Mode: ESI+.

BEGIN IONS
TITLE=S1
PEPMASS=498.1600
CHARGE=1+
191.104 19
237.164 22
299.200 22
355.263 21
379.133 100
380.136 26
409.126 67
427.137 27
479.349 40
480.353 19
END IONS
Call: No annotation. Eluted at 332 s.

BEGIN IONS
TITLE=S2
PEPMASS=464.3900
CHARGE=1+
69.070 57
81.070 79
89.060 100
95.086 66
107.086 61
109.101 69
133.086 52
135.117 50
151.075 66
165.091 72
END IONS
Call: By mass alone: 135.117 C10H15+, 109.101 C8H13+, 107.086 C8H11+, 95.086 C7H11+, 89.060 C4H9O2+, 81.070 C6H9+, 69.070 C5H9+. Eluted at 336 s.

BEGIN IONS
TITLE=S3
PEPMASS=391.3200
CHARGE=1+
57.070 41 C4H9+
69.070 32 C5H9+
71.086 35 C5H11+
81.070 32 C6H9+
95.086 36 C7H11+
109.101 28 C8H13+
127.039 65 C6H7O3+
149.023 100
151.075 89 C9H11O2+
391.323 43 C25H43O3+ precursor
END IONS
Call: Ion formula probably C25H43O3+. Eluted at 336 s.

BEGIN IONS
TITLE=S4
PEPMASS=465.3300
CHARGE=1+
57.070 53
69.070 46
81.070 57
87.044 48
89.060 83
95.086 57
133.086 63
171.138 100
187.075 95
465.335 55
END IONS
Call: By mass alone: 95.086 C7H11+, 89.060 C4H9O2+, 87.044 C4H7O2+, 81.070 C6H9+, 69.070 C5H9+, 57.070 C4H9+. Eluted at 338 s.

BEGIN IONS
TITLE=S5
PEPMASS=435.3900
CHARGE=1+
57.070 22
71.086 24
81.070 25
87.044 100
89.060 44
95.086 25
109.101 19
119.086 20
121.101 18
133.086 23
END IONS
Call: By mass alone: 119.086 C9H11+, 109.101 C8H13+, 95.086 C7H11+, 89.060 C4H9O2+, 87.044 C4H7O2+, 81.070 C6H9+, 71.086 C5H11+, 57.070 C4H9+. Eluted at 343 s.

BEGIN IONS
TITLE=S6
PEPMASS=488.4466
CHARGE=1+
69.070 66 C5H9+
73.029 52 C3H5O2+
81.070 100 C6H9+
89.060 82
95.086 100 C7H11+
107.086 57 C8H11+
109.101 77 C8H13+
121.101 48
133.086 55
135.117 47 C10H15+
END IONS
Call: C32H58NO2+; most likely C32H54O2 as [M+NH4]+. No structure assigned. Eluted at 350 s.

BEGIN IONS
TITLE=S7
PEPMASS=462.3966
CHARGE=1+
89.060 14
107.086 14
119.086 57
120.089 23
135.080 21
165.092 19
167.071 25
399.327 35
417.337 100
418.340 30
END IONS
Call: Neutral losses: C2H7N to 417.337. By mass alone: 119.086 C9H11+, 107.086 C8H11+, 89.060 C4H9O2+. Candidate ion formulas, none certain: C29H52NO3+ (score 0.26, explains 81%). Eluted at 354 s.

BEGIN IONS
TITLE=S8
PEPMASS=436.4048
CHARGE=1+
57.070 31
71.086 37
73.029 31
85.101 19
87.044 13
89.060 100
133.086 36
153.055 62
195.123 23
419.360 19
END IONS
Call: By mass alone: 89.060 C4H9O2+, 87.044 C4H7O2+, 85.101 C6H13+, 73.029 C3H5O2+, 71.086 C5H11+, 57.070 C4H9+. Eluted at 354 s.

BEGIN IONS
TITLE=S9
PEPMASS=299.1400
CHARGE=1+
73.029 5 C3H5O2+
87.044 49 C4H7O2+
89.060 100
103.039 58 C4H7O3+
133.086 61
175.097 5
177.113 20
271.143 5 C16H19N2O2+ (loss of CO)
283.175 48
299.139 73 C17H19N2O3+ precursor
END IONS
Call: C17H19N2O3+; most likely C17H18N2O3 as [M+H]+. No structure assigned. A better scan would help confirm this. Eluted at 356 s.

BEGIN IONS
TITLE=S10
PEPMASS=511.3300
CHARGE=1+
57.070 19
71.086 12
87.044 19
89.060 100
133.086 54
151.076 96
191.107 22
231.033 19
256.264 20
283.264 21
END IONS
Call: By mass alone: 89.060 C4H9O2+, 87.044 C4H7O2+, 71.086 C5H11+, 57.070 C4H9+. Eluted at 361 s.

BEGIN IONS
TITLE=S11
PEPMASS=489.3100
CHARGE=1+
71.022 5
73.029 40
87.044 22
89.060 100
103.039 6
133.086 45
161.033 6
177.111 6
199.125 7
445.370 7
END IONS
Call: By mass alone: 103.039 C4H7O3+, 89.060 C4H9O2+, 87.044 C4H7O2+, 73.029 C3H5O2+. Eluted at 362 s.

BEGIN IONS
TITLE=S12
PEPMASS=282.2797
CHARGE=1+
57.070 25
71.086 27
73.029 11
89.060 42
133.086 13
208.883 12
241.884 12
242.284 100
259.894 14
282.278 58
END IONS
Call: By mass alone: 73.029 C3H5O2+, 71.086 C5H11+, 57.070 C4H9+. Eluted at 363 s.

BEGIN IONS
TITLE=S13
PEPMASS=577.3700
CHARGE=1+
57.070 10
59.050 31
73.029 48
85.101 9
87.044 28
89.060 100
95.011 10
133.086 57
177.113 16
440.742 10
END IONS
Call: By mass alone: 133.086 C6H13O3+, 89.060 C4H9O2+, 87.044 C4H7O2+, 85.101 C6H13+, 73.029 C3H5O2+, 59.050 C3H7O+, 57.070 C4H9+. Candidate ion formulas, none certain: C28H53N2O10+ (score 0.36, explains 76%); C33H53O8+ (score 0.10, explains 76%). Eluted at 366 s.

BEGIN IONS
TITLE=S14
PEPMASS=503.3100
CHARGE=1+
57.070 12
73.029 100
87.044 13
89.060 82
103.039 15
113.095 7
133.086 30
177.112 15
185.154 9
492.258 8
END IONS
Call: By mass alone: 103.039 C4H7O3+, 89.060 C4H9O2+, 87.044 C4H7O2+, 73.029 C3H5O2+, 57.070 C4H9+. Candidate ion formulas, none certain: C28H43N2O6+ (score 0.16, explains 86%). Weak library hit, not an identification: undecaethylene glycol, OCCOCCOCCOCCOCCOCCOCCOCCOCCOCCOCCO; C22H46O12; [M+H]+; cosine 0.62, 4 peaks. Eluted at 367 s.

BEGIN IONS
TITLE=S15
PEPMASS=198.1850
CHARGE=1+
74.097 87 C4H12N+
83.086 4 C6H11+
86.060 6 C4H8NO+
97.065 5 C6H9O+
100.076 31 C5H10NO+ (loss of C7H14)
115.964 30
133.975 6
158.154 35 C9H20NO+ (loss of C3H4)
180.099 5
198.185 100 C12H24NO+ precursor
END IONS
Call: C12H24NO+; most likely C12H23NO as [M+H]+. No structure assigned. Eluted at 375 s.

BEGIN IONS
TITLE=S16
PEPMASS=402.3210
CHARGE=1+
57.034 6 C3H5O+
89.060 5
109.101 20 C8H13+
111.044 5 C6H7O2+
121.966 6
123.964 15
127.112 100 C8H15O+
128.115 4
129.054 14 C6H9O3+
146.980 5
END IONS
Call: C22H44NO5+; most likely C22H40O5 as [M+NH4]+. No structure assigned. Eluted at 414 s.

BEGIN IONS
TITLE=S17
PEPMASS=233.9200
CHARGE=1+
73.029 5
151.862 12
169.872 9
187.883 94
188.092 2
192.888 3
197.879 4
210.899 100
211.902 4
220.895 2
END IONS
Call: Reads as inorganic or metal-containing ion. Eluted at 427 s.

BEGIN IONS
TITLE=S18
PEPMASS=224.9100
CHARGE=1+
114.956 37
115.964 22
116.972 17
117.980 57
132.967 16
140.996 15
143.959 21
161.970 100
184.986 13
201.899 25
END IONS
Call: Reads as inorganic or metal-containing ion. Eluted at 429 s.

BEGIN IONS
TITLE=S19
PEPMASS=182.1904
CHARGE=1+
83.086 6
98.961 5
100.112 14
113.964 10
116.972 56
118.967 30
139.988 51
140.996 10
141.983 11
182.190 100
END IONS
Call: Ion formula C12H24N+; adduct and structure open. Some main peaks are unassigned, so the spectrum may be mixed. Eluted at 444 s.

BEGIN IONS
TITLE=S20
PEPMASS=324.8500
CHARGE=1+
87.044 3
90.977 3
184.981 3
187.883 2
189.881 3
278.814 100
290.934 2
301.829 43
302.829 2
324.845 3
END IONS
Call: Reads as inorganic or metal-containing ion. Eluted at 447 s.

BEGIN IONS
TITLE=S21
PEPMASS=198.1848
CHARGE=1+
62.982 8
74.097 81 C4H12N+
91.055 5 C7H7+
100.076 36 C5H10NO+ (loss of C7H14)
115.964 27
157.083 9
158.154 20 C9H20NO+ (loss of C3H4)
174.993 6
182.050 6
198.185 100 C12H24NO+ precursor
END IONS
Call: C12H24NO+; most likely C12H23NO as [M+H]+. No structure assigned. Eluted at 451 s.

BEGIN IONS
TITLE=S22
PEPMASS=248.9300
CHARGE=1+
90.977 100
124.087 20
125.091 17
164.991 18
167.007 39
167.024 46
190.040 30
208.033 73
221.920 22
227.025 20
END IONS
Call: Reads as inorganic or metal-containing ion. A better scan would help confirm this. Eluted at 461 s.

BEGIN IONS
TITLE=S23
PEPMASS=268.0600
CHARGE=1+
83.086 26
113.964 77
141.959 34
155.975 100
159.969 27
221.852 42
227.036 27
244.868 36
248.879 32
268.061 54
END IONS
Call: By mass alone: 83.086 C6H11+. Eluted at 464 s.

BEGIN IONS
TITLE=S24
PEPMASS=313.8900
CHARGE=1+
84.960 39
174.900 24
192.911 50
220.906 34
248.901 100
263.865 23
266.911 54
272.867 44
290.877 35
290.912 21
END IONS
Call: Reads as inorganic or metal-containing ion. Eluted at 466 s.

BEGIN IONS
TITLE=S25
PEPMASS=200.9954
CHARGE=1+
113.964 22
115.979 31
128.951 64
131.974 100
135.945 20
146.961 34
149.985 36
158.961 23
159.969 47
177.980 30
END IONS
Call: Reads as inorganic or metal-containing ion. Eluted at 466 s.

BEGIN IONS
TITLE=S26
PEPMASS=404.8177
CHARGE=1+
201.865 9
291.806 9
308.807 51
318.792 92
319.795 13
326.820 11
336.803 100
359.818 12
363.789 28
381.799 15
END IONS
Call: Reads as inorganic or metal-containing ion. Eluted at 473 s.

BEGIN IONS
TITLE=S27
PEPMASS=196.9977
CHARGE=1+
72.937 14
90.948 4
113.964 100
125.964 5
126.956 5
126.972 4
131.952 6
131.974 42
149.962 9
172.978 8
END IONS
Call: Reads as inorganic or metal-containing ion. Eluted at 475 s.

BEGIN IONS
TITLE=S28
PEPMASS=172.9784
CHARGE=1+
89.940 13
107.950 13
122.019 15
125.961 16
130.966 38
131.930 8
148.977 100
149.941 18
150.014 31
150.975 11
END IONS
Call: Reads as inorganic or metal-containing ion. Eluted at 481 s.

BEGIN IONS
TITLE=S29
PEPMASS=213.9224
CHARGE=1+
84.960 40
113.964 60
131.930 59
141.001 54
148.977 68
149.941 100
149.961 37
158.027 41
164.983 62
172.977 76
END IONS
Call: Unknown. Eluted at 487 s.

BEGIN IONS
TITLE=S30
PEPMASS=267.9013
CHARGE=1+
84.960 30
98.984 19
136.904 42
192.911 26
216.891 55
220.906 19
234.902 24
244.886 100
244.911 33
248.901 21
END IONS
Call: Reads as inorganic or metal-containing ion. Eluted at 495 s.

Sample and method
Source: Rattus norvegicus
Instrument: Q Exactive
Material: feces
Study: ONR RatStudy
Accession: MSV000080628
